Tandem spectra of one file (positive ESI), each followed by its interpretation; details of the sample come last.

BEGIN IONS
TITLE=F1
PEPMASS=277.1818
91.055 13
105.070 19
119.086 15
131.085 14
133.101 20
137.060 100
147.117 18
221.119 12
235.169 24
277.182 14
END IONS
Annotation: C17H25O3+; most likely C17H24O3 as [M+H]+. No structure assigned. (p = 0.82). Retention time: 20.0 min.
Ranked candidates for C17H24O3 [M+H]+: C=C1CCC=C(C)C(=O)C(OC(C)=O)C2C1CC2(C)C 0.06 | shogaol, CCCCCC=CC(=O)CCc1ccc(O)c(OC)c1 0.06 | (3-formyl-7,11-dimethyldodeca-1,3,6,10-tetraenyl) acetate, CC(=O)OC=CC(C=O)=CCC=C(C)CCC=C(C)C 0.04 | not listed 0.84
Peaks: 91.055 C7H7+ | 105.070 C8H9+ | 119.086 C9H11+ | 131.085 C10H11+ | 133.101 C10H13+ | 137.060 C8H9O2+ | 147.117 C11H15+ | 221.119 C13H17O3+ (C4H8 lost) | 235.169 C15H23O2+ (C2H2O lost) | 277.182 C17H25O3+ (precursor)

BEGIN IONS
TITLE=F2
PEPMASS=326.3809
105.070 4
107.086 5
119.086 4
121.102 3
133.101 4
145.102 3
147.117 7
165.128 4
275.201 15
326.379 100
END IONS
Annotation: Low-mass fragments fit 121.102 C9H13+, 119.086 C9H11+, 107.086 C8H11+, 105.070 C8H9+. Formula: undetermined. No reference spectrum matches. Retention time: 20.1 min.

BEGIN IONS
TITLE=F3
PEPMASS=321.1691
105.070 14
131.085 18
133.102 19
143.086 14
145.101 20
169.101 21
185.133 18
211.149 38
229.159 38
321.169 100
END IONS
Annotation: C16H26NaO5+; most likely C16H26O5 as [M+Na]+. No structure assigned. (p = 0.73). Retention time: 19.4 min.
Peaks: 105.070 C8H9+ | 131.085 C10H11+ | 133.102 C10H13+ | 143.086 C11H11+ | 145.101 C11H13+ | 169.101 C13H13+ | 185.133 C14H17+ | 229.159 C16H21O+ (H5NaO4 lost) | 321.169 C16H26NaO5+ (precursor)

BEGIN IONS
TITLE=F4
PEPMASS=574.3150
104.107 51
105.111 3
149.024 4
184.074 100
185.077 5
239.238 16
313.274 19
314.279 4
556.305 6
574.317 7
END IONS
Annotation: C28H49NO9P+; most likely C28H48NO9P as [M+H]+. No structure assigned. (p = 0.86). Retention time: 19.6 min.
Peaks: 104.107 C5H14NO+ | 184.074 C5H15NO4P+ | 239.238 C16H31O+ | 313.274 C19H37O3+ | 556.305 C28H47NO8P+ (H2O lost) | 574.317 C28H49NO9P+ (precursor)

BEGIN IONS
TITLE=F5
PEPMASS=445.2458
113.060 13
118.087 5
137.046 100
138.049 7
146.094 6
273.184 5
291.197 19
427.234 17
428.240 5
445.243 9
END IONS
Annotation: Mass differences fit H2O to 427.234. Low-mass fragments fit 118.087 C5H12NO2+, 113.060 C6H9O2+. Tentative formulas, best first: C23H33N4O5+ 0.09. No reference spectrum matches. Retention time: 18.2 min.

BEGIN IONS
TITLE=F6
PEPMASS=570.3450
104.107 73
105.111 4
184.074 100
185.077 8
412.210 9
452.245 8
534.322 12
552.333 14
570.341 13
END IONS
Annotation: A weak lead: LPC 18:1;O3, C26H52NO10P, [M+H]+. (p = 0.94). Retention time: 16.8 min.
Peaks: 104.107 C5H14NO+ | 184.074 C5H15NO4P+ | 412.210 C17H35NO8P+ | 534.322 C26H49NO8P+ (2 H2O lost) | 552.333 C26H51NO9P+ (H2O lost) | 570.341 C26H53NO10P+ (precursor)

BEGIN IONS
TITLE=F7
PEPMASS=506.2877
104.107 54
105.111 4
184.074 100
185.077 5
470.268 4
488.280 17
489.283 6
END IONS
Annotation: A weak lead: PC 16:1;O, C24H46NO9P, [M+H-H2O]+. (p = 0.78). Retention time: 19.0 min.
Peaks: 104.107 C5H14NO+ | 184.074 C5H15NO4P+ | 488.280 C24H43NO7P+ (H2O lost)

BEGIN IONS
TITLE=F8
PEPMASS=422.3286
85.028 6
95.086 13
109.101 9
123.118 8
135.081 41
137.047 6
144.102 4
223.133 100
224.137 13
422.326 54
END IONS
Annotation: Tentative composition C25H44NO4+. The call may need more than this one scan. (p = 0.53). Retention time: 20.2 min.
Peaks: 85.028 C4H5O2+ | 95.086 C7H11+ | 109.101 C8H13+ | 123.118 C9H15+ | 135.081 C9H11O+ | 144.102 C7H14NO2+ | 223.133 C13H19O3+ | 422.326 C25H44NO4+ (precursor)

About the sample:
Source given for the study: freshwater phytoplankton environmental sample
MS platform: impact
Sample metadata: setting: eutrophic fishpond; method: C18 reversed-phase, ESI positive, Bruker Impact HD QTOF; material: plankton net biomass from pond surface water; extract: 75% methanol in water
Project: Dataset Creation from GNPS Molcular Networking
Tags: cyanobacteria, cyanopeptides, eutrophication, harmful bloom
